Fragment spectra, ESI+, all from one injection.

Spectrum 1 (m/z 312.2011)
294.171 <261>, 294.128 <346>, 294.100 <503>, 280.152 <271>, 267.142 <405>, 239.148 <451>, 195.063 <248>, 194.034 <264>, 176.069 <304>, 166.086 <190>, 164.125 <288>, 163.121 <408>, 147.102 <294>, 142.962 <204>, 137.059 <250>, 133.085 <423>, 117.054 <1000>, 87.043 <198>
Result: Best ion formula, uncertain: C13H30NO7+. This scan alone may not settle the call. It comes off at 177 s.

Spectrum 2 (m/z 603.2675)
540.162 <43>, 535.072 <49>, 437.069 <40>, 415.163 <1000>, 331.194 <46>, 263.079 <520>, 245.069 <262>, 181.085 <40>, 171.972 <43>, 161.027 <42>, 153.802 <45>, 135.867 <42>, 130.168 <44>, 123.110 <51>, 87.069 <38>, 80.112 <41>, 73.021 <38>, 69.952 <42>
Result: Formula candidates: C25H49O12P2+, score 0.24. It comes off at 274 s.

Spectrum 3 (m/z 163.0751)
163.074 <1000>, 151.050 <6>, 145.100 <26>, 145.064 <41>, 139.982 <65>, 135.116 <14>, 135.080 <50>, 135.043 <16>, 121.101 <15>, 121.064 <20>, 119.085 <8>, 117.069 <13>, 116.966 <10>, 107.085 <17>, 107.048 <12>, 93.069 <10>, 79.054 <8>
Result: Composition C10H11O2+; not identified further. Estimated probability 1.00. It comes off at 276 s.
Annotated peaks: 79.054: C6H7+ loss of C4H4O2; 93.069: C7H9+ loss of C3H2O2; 107.048: C7H7O+ loss of C3H4O; 107.085: C8H11+ loss of C2O2; 117.069: C9H9+ loss of CH2O2; 119.085: C9H11+ loss of CO2; 121.064: C8H9O+ loss of C2H2O; 135.043: C8H7O2+ loss of C2H4; 135.080: C9H11O+ loss of CO; 145.064: C10H9O+ loss of H2O; 163.074: C10H11O2+ precursor

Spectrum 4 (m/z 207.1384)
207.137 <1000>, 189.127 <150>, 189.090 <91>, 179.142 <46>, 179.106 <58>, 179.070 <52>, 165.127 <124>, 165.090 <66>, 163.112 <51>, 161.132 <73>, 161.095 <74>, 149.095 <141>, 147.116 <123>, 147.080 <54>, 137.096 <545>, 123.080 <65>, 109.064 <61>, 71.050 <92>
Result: Mass differences fit H2O to 189.127, C2H2O to 165.127, C2H6O to 161.095, C2H4O2 to 147.116. Fragments with one fitting formula: 165.127 C11H17O+, 165.090 C10H13O2+, 163.112 C11H15O+, 161.132 C12H17+, 149.095 C10H13O+, 147.116 C11H15+, 137.096 C9H13O+, 123.080 C8H11O+, 109.064 C7H9O+. It comes off at 341 s.

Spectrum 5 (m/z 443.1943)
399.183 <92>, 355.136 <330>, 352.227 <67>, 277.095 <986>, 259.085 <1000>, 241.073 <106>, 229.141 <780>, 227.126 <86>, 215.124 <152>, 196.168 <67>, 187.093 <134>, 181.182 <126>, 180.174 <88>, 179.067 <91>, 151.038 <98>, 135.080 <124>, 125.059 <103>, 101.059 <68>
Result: Fragments with one fitting formula: 135.080 C9H11O+, 125.059 C7H9O2+, 101.059 C5H9O2+. It comes off at 369 s.

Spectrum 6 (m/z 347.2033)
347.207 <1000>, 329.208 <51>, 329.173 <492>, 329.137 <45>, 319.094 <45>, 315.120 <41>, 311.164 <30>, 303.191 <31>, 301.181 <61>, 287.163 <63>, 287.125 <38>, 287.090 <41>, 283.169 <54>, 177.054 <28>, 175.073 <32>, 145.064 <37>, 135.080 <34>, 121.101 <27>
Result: Best ion formula, uncertain: C15H32NaO7+. Another ion of the same compound would help confirm this. It comes off at 411 s.

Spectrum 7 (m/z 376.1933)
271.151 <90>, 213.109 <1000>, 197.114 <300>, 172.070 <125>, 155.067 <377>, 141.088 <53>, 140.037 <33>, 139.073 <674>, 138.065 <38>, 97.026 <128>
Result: Formula candidates: C15H31NNaO8+, score 0.41. It comes off at 454 s.

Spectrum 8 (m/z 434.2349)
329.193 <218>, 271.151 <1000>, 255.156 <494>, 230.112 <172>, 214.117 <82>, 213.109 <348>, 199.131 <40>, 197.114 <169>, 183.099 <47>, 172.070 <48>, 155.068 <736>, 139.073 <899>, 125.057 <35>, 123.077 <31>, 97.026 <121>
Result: Best ion formula, uncertain: C18H37NNaO9+. Another ion of the same compound would help confirm this. Estimated probability 0.89. It comes off at 495 s.
Annotated peaks: 97.026: C3H6NaO2+; 139.073: C6H12NaO2+; 155.068: C6H12NaO3+; 183.099: C8H16NaO3+; 197.114: C9H18NaO3+; 213.109: C9H18NaO4+; 255.156: C12H24NaO4+; 271.151: C12H24NaO5+; 329.193: C15H30NaO6+

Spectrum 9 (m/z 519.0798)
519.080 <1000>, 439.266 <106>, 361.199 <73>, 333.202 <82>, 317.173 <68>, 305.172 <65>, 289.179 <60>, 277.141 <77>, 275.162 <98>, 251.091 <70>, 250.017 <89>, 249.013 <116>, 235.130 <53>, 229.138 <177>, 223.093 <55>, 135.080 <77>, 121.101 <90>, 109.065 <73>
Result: Fragments with one fitting formula: 135.080 C9H11O+, 121.101 C9H13+, 109.065 C7H9O+. It comes off at 540 s.

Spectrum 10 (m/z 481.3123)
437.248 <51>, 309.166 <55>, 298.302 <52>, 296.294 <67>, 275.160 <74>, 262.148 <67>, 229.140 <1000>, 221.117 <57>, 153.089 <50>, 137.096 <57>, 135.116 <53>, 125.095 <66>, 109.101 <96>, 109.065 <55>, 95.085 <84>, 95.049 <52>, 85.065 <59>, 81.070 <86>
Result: Fragments with one fitting formula: 137.096 C9H13O+, 125.095 C8H13O+, 109.101 C8H13+, 109.065 C7H9O+, 95.085 C7H11+, 95.049 C6H7O+, 85.065 C5H9O+, 81.070 C6H9+. Formula candidates: C25H46NaO7+, score 0.18. It comes off at 549 s.

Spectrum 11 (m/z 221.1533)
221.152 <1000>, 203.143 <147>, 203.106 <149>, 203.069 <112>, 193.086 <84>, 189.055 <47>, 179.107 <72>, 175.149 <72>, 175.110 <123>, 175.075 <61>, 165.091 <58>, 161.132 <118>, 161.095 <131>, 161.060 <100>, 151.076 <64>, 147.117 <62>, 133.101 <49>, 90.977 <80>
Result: Composition C14H21O2+; not identified further. It comes off at 900 s.

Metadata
Source given for the study: environmental samples
Mass spectrometer: LTQ Orbitrap Elite
Material: sea spray aerosol on filter
Project: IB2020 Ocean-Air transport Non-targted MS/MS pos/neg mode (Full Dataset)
